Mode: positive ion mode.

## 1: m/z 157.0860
top [> 50 %]: 57.0340 [C3H5O+], 97.0649 [C6H9O+], 106.9921
high [20–50 %]: 55.9349, 93.0700 [C7H9+], 111.0807 [C7H11O+], 125.0029, 128.9511, 139.0758 [C8H11O2+], 157.0861 [C8H13O3+ (precursor)]
mid [5–20 %]: 55.0548 [C4H7+], 69.0703 [C5H9+], 78.9973, 88.9686, 95.0856 [C7H11+], 97.0077, 98.0683, 111.9685, 112.0759, 135.9458, 141.0914, 146.9616
-> C8H13O3+; most likely C8H12O3 as [M+H]+. No structure assigned. Elutes at 1.3 min.

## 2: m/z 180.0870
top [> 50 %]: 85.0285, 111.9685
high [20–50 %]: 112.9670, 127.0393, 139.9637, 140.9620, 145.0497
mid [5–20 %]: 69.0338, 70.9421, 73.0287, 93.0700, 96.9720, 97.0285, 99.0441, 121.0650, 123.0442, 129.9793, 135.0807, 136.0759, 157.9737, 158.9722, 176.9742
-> C6H14NO5+; most likely C6H10O5 as [M+NH4]+. No structure assigned. Some main peaks are unassigned, so the spectrum may be mixed. Elutes at 1.3 min.

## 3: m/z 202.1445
top [> 50 %]: 86.0966, 132.1024, 151.0756, 169.0861, 184.0064, 184.1337 [C10H18NO2+]
high [20–50 %]: 60.0449, 81.0700 [C6H9+], 84.0447, 84.0811, 95.0857 [C7H11+], 97.0650 [C6H9O+], 109.0650 [C7H9O+], 123.0806 [C8H11O+], 125.0600 [C7H9O2+], 128.9512, 137.0968 [C9H13O+], 158.1538 [C9H20NO+], 167.1071 [C10H15O2+], 179.0005, 179.9915, 202.1443 [C10H20NO3+ (precursor)]
-> Best ion formula, uncertain: C10H20NO3+. This scan alone may not settle the call. Elutes at 1.3 min.

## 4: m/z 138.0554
top [> 50 %]: 111.0443 [C6H7O2+], 138.0554 [C7H8NO2+ (precursor)]
high [20–50 %]: 97.0649, 111.9686, 120.0447 [C7H6NO+]
mid [5–20 %]: 65.0389 [C5H5+], 67.0545 [C5H7+], 70.9421, 79.0544 [C6H7+], 81.0701, 93.0335 [C6H5O+], 93.0700, 94.0652 [C6H8N+], 95.0491 [C6H7O+], 95.0856, 111.0807, 113.9640, 116.9664, 122.0239 [C6H4NO2+], 128.9511
low [≤ 5 %]: 96.0444 [C5H6NO+], 122.0603
-> Best ion formula, uncertain: C7H8NO2+. Elutes at 1.3 min.

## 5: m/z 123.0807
top [> 50 %]: 123.0807 [C8H11O+ (precursor)]
high [20–50 %]: 67.0546 [C5H7+], 81.0701 [C6H9+], 95.0491 [C6H7O+], 95.0856 [C7H11+], 96.0445
mid [5–20 %]: 55.0547 [C4H7+], 55.9350, 70.0129, 79.0181 [C5H3O+], 79.0544 [C6H7+], 80.0496, 89.0597, 93.0699 [C7H9+], 94.0652, 96.0808, 97.0648 [C6H9O+], 100.0244, 105.0701 [C8H9+], 107.0857, 112.0396
low [≤ 5 %]: 68.0498
-> C8H11O+; most likely C8H10O as [M+H]+. No structure assigned. Elutes at 1.3 min.

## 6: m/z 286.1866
top [> 50 %]: 87.0442 [C4H7O2+]
mid [5–20 %]: 88.0475, 131.0706 [C6H11O3+], 219.1227 [C10H19O5+]
low [≤ 5 %]: 70.0654, 86.0965, 116.0709, 132.0741, 144.1387, 208.8836, 220.1260, 224.1287, 237.1335, 264.8724
-> Best ion formula, uncertain: C11H28NO7+. Elutes at 1.3 min.
Ranked candidates for C11H24O7 [M+NH4]+: COC(O)COCCOCCOCCOCCO (15%) | something else (85%)

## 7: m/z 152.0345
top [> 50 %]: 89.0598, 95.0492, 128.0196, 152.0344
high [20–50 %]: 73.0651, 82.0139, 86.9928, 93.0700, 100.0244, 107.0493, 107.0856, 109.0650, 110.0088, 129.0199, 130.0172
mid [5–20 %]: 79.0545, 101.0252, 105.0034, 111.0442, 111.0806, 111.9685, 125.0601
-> Low-mass fragments fit 89.0598 C4H9O2+, 73.0651 C4H9O+. No formula scored well. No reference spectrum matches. Elutes at 1.4 min.

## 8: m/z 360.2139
top [> 50 %]: 86.0965 [C5H12N+]
high [20–50 %]: 199.1810 [C11H23N2O+]
mid [5–20 %]: 200.1287 [C10H18NO3+], 227.1753 [C12H23N2O2+], 247.1295 [C10H19N2O5+], 307.1653 [C16H23N2O4+]
low [≤ 5 %]: 87.0999, 116.0710, 129.1025 [C6H13N2O+], 164.1075 [C10H14NO+], 181.0501, 181.0973 [C9H13N2O2+], 182.1182, 200.1846, 218.1387 [C10H20NO4+], 325.1759
-> [M+H]+ of C16H29N3O6; a weak lead is Leu-Leu-Asp, CC(C)CC(N)C(=O)NC(CC(C)C)C(=O)NC(CC(=O)O)C(=O)O or something close to it. Elutes at 1.4 min.
Ranked candidates for C16H29N3O6 [M+H]+: Leu-Leu-Asp, CC(C)CC(N)C(=O)NC(CC(C)C)C(=O)NC(CC(=O)O)C(=O)O (30%) | Leu-Ile-Asp, CCC(C)C(NC(=O)C(N)CC(C)C)C(=O)NC(CC(=O)O)C(=O)O (7%) | Ile-Leu-Asp, CCC(C)C(N)C(=O)NC(CC(C)C)C(=O)NC(CC(=O)O)C(=O)O (5%) | Ile-Ile-Asp, CCC(C)C(N)C(=O)NC(C(=O)NC(CC(=O)O)C(=O)O)C(C)CC (5%) | something else (53%)

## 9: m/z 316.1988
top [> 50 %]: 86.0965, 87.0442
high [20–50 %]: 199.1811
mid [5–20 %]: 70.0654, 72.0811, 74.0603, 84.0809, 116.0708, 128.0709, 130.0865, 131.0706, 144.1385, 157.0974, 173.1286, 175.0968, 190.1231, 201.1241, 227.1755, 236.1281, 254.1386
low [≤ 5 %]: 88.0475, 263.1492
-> Low-mass fragments fit 173.1286 C8H17N2O2+, 157.0974 C7H13N2O2+, 144.1385 C8H18NO+, 130.0865 C6H12NO2+, 128.0709 C6H10NO2+, 116.0708 C5H10NO2+, 87.0442 C4H7O2+, 86.0965 C5H12N+, 84.0809 C5H10N+, 74.0603 C3H8NO+, 72.0811 C4H10N+, 70.0654 C4H8N+. Formula candidates: C13H26N5O4+ (score 0.10, explains 100%). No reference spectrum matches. Elutes at 1.4 min.

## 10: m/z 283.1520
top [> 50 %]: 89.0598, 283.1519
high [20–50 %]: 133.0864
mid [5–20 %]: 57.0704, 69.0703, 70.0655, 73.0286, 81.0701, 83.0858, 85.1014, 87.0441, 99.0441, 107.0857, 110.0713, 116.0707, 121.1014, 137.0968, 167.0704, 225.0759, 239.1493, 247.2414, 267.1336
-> Low-mass fragments fit 133.0864 C6H13O3+, 121.1014 C9H13+, 116.0707 C5H10NO2+, 110.0713 C5H8N3+, 107.0857 C8H11+, 99.0441 C5H7O2+, 89.0598 C4H9O2+, 87.0441 C4H7O2+, 85.1014 C6H13+, 83.0858 C6H11+, 81.0701 C6H9+, 73.0286 C3H5O2+, 70.0655 C4H8N+, 69.0703 C5H9+, 57.0704 C4H9+. No formula scored well. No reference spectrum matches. Elutes at 1.4 min.

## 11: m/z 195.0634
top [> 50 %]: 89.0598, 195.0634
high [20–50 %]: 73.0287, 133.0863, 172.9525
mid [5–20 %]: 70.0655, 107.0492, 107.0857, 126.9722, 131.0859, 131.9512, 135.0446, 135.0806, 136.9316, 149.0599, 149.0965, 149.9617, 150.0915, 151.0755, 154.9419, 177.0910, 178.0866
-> Best ion formula, uncertain: C8H12NaO4+. This ion alone may not settle the call. Elutes at 1.4 min.

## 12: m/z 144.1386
top [> 50 %]: 144.1386 [C8H18NO+ (precursor)]
high [20–50 %]: 70.0654 [C4H8N+], 71.0494 [C4H7O+], 84.9598, 86.0965 [C5H12N+], 99.0442, 109.1014 [C8H13+], 126.1280 [C8H16N+]
mid [5–20 %]: 55.0547 [C4H7+], 57.0340 [C3H5O+], 58.0656 [C3H8N+], 67.0546 [C5H7+], 69.0702 [C5H9+], 81.0701 [C6H9+], 83.0857 [C6H11+], 84.0809 [C5H10N+], 85.0285, 98.0601, 100.1121 [C6H14N+], 121.9664, 122.0195, 127.0393
-> C8H18NO+; most likely C8H17NO as [M+H]+. No structure assigned. Elutes at 1.4 min.

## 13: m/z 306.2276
top [> 50 %]: 95.0492 [C6H7O+], 153.0911 [C9H13O2+]
high [20–50 %]: 85.0286 [C4H5O2+], 99.0441 [C5H7O2+], 103.0391 [C4H7O3+], 178.0865, 207.1381 [C13H19O2+], 215.0706, 225.1484 [C13H21O3+], 243.0657, 243.1588 [C13H23O4+], 261.0762
mid [5–20 %]: 70.0655, 81.0336 [C5H5O+], 109.0649 [C7H9O+], 114.0916, 120.0812, 127.0393 [C6H7O3+], 149.0964 [C10H13O+], 171.1019, 217.0867, 264.8720
-> Best ion formula, uncertain: C15H32NO5+. This scan alone may not settle the call. Elutes at 1.4 min.

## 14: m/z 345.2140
top [> 50 %]: 86.0965 [C5H12N+], 175.1193 [C6H15N4O2+]
high [20–50 %]: 60.0561, 70.0654 [C4H8N+], 72.0811 [C4H10N+], 89.0597 [C4H9O2+], 116.0709 [C5H10NO2+], 133.0863 [C6H13O3+], 144.1388 [C8H18NO+], 172.0607 [C7H10NO4+], 199.1811 [C11H23N2O+], 201.1243 [C9H17N2O3+], 229.1185 [C10H17N2O4+], 345.2143 [C15H29N4O5+ (precursor)]
mid [5–20 %]: 84.0810 [C5H10N+], 91.8877, 130.0978 [C5H12N3O+], 156.1383 [C9H18NO+], 158.0927 [C6H12N3O2+], 163.0430, 183.1133 [C9H15N2O2+], 327.2027 [C15H27N4O4+]
-> Best ion formula, uncertain: C15H29N4O5+. This scan alone may not settle the call. Elutes at 1.5 min.

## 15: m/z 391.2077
top [> 50 %]: 149.0235 [C8H5O3+]
high [20–50 %]: 230.1388 [C11H20NO4+], 307.1653 [C16H23N2O4+], 355.1866 [C17H27N2O6+]
mid [5–20 %]: 57.0704 [C4H9+], 71.0858 [C5H11+], 86.0965 [C5H12N+], 116.0708 [C5H10NO2+], 150.0268, 164.1071 [C10H14NO+], 167.0339 [C8H7O4+], 212.1288 [C11H18NO3+], 229.1548 [C11H21N2O3+], 231.1422, 308.1690, 309.1814 [C16H25N2O4+], 356.1903, 373.1976 [C17H29N2O7+]
low [≤ 5 %]: 70.0654 [C4H8N+], 194.1182 [C11H16NO2+], 242.1026 [C11H16NO5+], 391.2079 [C17H31N2O8+ (precursor)]
-> C17H31N2O8+; most likely C17H30N2O8 as [M+H]+. No structure assigned. This scan alone may not settle the call. Elutes at 1.5 min.
Ranked candidates for C17H30N2O8 [M+H]+: CC(C)CC(NCC(=O)C(O)C(O)C(O)CO)C(=O)N1CCCC1C(=O)O (in silico) (13%) | something else (87%)

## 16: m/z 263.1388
top [> 50 %]: 70.0655 [C4H8N+]
high [20–50 %]: 204.0659 [C11H10NO3+], 263.1389 [C14H19N2O3+ (precursor)]
mid [5–20 %]: 71.0688, 87.0441 [C4H7O2+], 119.0857 [C9H11+], 147.0807 [C10H11O+], 164.9209, 165.0912 [C10H13O2+], 183.1019 [C10H15O3+], 201.1127, 202.0868 [C12H12NO2+], 218.1391, 247.1172
low [≤ 5 %]: 71.0495 [C4H7O+], 86.0965, 113.0235, 123.0808, 137.0966, 148.0972, 172.1332, 246.0767
-> [M+H]+ of C14H18N2O3; a weak lead is Prolylyphenylalanine, O=C(O)C(Cc1ccccc1)NC(=O)C1CCCN1 or something close to it. This scan alone may not settle the call. Elutes at 1.5 min.
Ranked candidates for C14H18N2O3 [M+H]+: Prolylyphenylalanine, O=C(O)C(Cc1ccccc1)NC(=O)C1CCCN1 (27%) | something else (73%)

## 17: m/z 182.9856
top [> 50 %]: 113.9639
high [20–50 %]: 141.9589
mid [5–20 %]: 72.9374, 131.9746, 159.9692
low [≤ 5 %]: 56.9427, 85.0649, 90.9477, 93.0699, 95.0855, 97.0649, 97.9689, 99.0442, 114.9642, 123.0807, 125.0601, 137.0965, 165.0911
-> Reads as inorganic or metal-containing ion. Elutes at 1.5 min.

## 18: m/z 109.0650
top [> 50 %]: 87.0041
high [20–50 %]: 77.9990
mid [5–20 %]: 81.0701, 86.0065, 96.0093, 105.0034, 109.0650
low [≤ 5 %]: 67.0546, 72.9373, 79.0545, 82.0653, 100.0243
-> Ion formula C7H9O+; adduct and structure open. This ion alone may not settle the call. Some main peaks are unassigned, so the spectrum may be mixed. Elutes at 1.5 min.

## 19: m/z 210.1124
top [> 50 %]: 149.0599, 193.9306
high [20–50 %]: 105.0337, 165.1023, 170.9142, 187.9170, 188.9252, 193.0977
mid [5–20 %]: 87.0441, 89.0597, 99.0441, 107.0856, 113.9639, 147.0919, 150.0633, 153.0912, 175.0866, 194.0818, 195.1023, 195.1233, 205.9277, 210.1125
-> Best ion formula, uncertain: C11H16NO3+. Some main peaks are unassigned, so the spectrum may be mixed. Elutes at 1.5 min.

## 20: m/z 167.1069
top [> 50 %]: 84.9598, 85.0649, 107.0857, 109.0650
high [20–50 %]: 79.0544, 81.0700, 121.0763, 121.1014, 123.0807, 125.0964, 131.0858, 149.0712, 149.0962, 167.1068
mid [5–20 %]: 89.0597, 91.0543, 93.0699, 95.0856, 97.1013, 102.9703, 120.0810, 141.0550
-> Neutral losses: H2O to 149.0962, C2H2O to 125.0964, CH2O2 to 121.1014, C2H4O2 to 107.0857. Low-mass fragments fit 149.0962 C10H13O+, 125.0964 C8H13O+, 123.0807 C8H11O+, 121.1014 C9H13+, 121.0763 C7H9N2+, 120.0810 C8H10N+, 109.0650 C7H9O+, 107.0857 C8H11+, 97.1013 C7H13+, 95.0856 C7H11+, 93.0699 C7H9+, 91.0543 C7H7+, 89.0597 C4H9O2+, 85.0649 C5H9O+, 81.0700 C6H9+, 79.0544 C6H7+. No formula scored well. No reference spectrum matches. Elutes at 1.5 min.

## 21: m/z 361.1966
top [> 50 %]: 86.0965 [C5H12N+], 200.1287 [C10H18NO3+]
high [20–50 %]: 181.0973 [C9H13N2O2+], 199.1810 [C11H23N2O+], 307.1655 [C16H23N2O4+], 309.1813, 325.1761 [C16H25N2O5+]
mid [5–20 %]: 70.0655 [C4H8N+], 84.0810 [C5H10N+], 98.0964 [C6H12N+], 116.0708 [C5H10NO2+], 150.0918 [C9H12NO+], 164.1072 [C10H14NO+], 164.9304, 182.1185 [C10H16NO2+], 186.1128 [C9H16NO3+], 201.1322, 218.1383 [C10H20NO4+], 227.1755 [C12H23N2O2+], 229.1544 [C11H21N2O3+], 314.9502, 343.1859 [C16H27N2O6+]
-> C16H29N2O7+; most likely C16H28N2O7 as [M+H]+. No structure assigned. Elutes at 1.5 min.

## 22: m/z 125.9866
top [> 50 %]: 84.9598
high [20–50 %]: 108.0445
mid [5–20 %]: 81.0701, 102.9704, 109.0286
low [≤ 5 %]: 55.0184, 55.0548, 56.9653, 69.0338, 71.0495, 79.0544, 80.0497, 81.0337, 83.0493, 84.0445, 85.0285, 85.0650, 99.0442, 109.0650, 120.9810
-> Probably not a sample metabolite as such: calcium adduct ion, CaC3H4NO2+. Elutes at 1.5 min.

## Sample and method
Organism or sample type: Homo sapiens
MS platform: Q Exactive
Study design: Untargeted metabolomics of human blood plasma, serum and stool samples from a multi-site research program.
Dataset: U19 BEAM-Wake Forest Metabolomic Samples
Tags: Serum, Plasma, Fecal
Accession: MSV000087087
